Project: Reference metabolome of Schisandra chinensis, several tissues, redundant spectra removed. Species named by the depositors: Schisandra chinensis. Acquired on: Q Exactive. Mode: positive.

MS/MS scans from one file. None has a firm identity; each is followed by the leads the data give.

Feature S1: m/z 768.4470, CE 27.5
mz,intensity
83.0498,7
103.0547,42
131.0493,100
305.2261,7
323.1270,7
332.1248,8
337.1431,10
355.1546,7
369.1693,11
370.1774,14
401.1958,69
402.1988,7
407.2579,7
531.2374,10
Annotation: Small ions: 103.0547 C8H7+, 83.0498 C5H7O+.

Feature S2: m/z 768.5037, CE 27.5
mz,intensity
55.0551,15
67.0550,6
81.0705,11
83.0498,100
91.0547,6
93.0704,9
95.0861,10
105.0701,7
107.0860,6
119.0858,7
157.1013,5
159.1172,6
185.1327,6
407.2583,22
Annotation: Small ions: 159.1172 C12H15+, 157.1013 C12H13+, 119.0858 C9H11+, 107.0860 C8H11+, 105.0701 C8H9+, 95.0861 C7H11+, 93.0704 C7H9+, 91.0547 C7H7+, 81.0705 C6H9+.

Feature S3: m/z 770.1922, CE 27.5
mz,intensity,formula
123.0443,67,C7H7O2+
135.0441,55,C8H7O2+
139.0391,60,C7H7O3+
153.0183,48,C7H5O4+
163.0389,100,C9H7O3+
283.0415,25,
301.0540,81,
357.0603,30,C18H13O8+
409.0536,33,
421.0762,88,C19H17O11+
427.0654,29,C21H15O10+
463.0875,38,C21H19O12+
583.1084,46,C28H23O14+
601.1187,31,C28H25O15+
Annotation: Best ion formula, uncertain: C36H36NO18+.

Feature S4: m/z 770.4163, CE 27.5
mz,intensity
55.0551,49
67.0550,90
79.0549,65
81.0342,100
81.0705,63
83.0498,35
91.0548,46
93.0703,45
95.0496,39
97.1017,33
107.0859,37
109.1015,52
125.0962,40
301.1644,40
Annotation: Small ions: 125.0962 C8H13O+, 109.1015 C8H13+, 107.0859 C8H11+, 97.1017 C7H13+, 95.0496 C6H7O+, 93.0703 C7H9+, 91.0548 C7H7+, 83.0498 C5H7O+, 81.0705 C6H9+.

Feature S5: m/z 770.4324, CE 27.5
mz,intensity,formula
55.0551,31,C4H7+
67.0551,41,C5H7+
69.0707,31,C5H9+
79.0549,48,C6H7+
81.0706,39,C6H9+
91.0548,40,C7H7+
93.0704,44,C7H9+
105.0703,30,C8H9+
107.0859,25,C8H11+
119.0857,22,C9H11+
283.1540,71,C15H23O5+
291.1953,100,C18H27O3+
365.2322,41,C21H33O5+
573.3414,83,C33H49O8+
Annotation: Ion C39H64NO14+, likely [M+NH4]+ of C39H60O14; structure open.

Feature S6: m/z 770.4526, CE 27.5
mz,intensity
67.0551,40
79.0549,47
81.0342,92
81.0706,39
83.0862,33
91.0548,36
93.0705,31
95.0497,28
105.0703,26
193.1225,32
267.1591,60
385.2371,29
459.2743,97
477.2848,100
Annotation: Small ions: 105.0703 C8H9+, 95.0497 C6H7O+, 93.0705 C7H9+, 91.0548 C7H7+, 83.0862 C6H11+.

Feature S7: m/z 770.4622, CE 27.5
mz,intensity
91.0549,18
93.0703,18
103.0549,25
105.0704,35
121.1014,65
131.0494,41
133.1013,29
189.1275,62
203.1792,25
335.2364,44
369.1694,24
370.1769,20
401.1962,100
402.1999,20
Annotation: Small ions: 133.1013 C10H13+, 121.1014 C9H13+, 105.0704 C8H9+, 103.0549 C8H7+, 93.0703 C7H9+, 91.0549 C7H7+.

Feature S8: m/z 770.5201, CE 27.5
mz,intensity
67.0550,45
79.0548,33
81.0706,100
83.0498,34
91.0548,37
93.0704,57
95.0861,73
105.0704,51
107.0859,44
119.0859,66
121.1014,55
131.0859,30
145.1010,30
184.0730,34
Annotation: Small ions: 145.1010 C11H13+, 131.0859 C10H11+, 121.1014 C9H13+, 119.0859 C9H11+, 107.0859 C8H11+, 105.0704 C8H9+, 95.0861 C7H11+, 93.0704 C7H9+, 91.0548 C7H7+, 83.0498 C5H7O+, 79.0548 C6H7+.

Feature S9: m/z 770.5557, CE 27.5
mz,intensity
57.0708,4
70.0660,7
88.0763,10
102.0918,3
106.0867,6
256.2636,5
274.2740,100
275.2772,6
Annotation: Small ions: 106.0867 C4H12NO2+, 88.0763 C4H10NO+.

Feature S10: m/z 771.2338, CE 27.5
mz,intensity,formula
57.0343,4,
71.0499,17,C4H7O+
83.0498,4,C5H7O+
85.0290,23,C4H5O2+
111.0443,4,C6H7O2+
127.0392,5,C6H7O3+
129.0546,6,C6H9O3+
153.0180,5,C7H5O4+
229.0501,3,
274.0468,4,
285.0391,4,C15H9O6+
302.0418,12,C15H10O7+•
317.0653,100,C16H13O7+
318.0687,6,
Annotation: Tentatively COc1cc(-c2oc3cc(OC4OC(COC5OC(C)C(O)C(O)C5O)C(O)C(O)C4O)cc(O)c3c(=O)c2OC2OC(C)C(O)C(O)C2O)ccc1O or a related isomer (C34H42O20, [M+H]+).

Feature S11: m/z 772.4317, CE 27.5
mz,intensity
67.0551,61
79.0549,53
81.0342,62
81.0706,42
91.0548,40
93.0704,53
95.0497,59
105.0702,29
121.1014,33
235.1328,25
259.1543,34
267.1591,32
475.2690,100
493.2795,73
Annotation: Small ions: 121.1014 C9H13+, 105.0702 C8H9+, 95.0497 C6H7O+, 93.0704 C7H9+, 91.0548 C7H7+.

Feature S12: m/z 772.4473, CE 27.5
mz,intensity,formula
67.0551,69,C5H7+
79.0549,59,C6H7+
81.0342,67,C5H5O+
81.0705,82,C6H9+
91.0548,83,C7H7+
93.0704,56,C7H9+
105.0703,72,C8H9+
107.0859,44,C8H11+
109.1015,47,C8H13+
133.1012,79,C10H13+
211.1329,64,C12H19O3+
253.1433,100,C14H21O4+
285.1696,50,C15H25O5+
575.3569,56,
Annotation: Ion C39H66NO14+, likely [M+NH4]+ of C39H62O14; structure open.

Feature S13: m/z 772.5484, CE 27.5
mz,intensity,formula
60.0816,6,C3H10N+
71.0738,4,
86.0971,31,C5H12N+
98.9848,5,H4O4P+
125.0001,23,C2H6O4P+
184.0735,100,C5H15NO4P+
185.0770,2,
754.5417,3,
Annotation: Probably PC 34:3;O, C42H78NO9P, as [M+H]+.

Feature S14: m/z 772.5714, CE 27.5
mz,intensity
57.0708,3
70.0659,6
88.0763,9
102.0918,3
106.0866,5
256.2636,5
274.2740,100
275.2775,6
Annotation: Small ions: 106.0866 C4H12NO2+, 88.0763 C4H10NO+.

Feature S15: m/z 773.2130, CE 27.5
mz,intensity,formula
71.0499,10,C4H7O+
85.0291,12,C4H5O2+
129.0547,3,
137.0234,3,
153.0184,2,
229.0495,3,
257.0442,2,
303.0498,100,C15H11O7+
304.0531,5,
465.1029,19,C21H21O12+
Annotation: Ion C33H41O21+, likely [M+H]+ of C33H40O21; structure open. Likely class: Flavonoids.
Candidates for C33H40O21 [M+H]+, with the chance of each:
- CC1OC(OC2C(Oc3c(-c4ccc(O)c(O)c4)oc4cc(OC5OC(CO)C(O)C(O)C5O)cc(O)c4c3=O)OC(CO)C(O)C2O)C(O)C(O)C1O: 0.08
- CC1OC(OCC2OC(Oc3c(-c4ccc(O)cc4)oc4cc(O)c(OC5OC(CO)C(O)C(O)C5O)c(O)c4c3=O)C(O)C(O)C2O)C(O)C(O)C1O: 0.04
- CC1OC(OCC2OC(Oc3cc(O)c4c(=O)c(OC5OC(CO)C(O)C(O)C5O)c(-c5ccc(O)c(O)c5)oc4c3)C(O)C(O)C2O)C(O)C(O)C1O: 0.03
- other: 0.85
